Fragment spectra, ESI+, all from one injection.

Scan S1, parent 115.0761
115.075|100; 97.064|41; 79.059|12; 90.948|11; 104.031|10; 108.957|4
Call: Ion formula probably C6H11O2+. RT 60 s.
Peak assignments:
97.064 = C6H9O+
115.075 = C6H11O2+ precursor
Structure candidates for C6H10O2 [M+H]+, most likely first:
Gamma-Caprolactone, CCC1CCC(=O)O1 0.30
something else 0.70

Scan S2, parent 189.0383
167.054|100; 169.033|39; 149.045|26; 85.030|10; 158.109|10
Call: Reads as siloxane background ion. This scan alone may not settle the call. RT 146 s.

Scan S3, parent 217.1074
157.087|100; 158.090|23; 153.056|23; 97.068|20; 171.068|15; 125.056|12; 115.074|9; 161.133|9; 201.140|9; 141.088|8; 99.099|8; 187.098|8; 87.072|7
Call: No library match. Ranked ion formulas (unconfirmed): C11H13N4O+ (score 0.14, explains 53%). Mass differences fit C2H4O2 to 157.087. RT 173 s.

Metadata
Organism or sample type: Citrus sinensis
Acquired on: maXis 4G
Run details: extract: ethanol (100%); material: leaf
Data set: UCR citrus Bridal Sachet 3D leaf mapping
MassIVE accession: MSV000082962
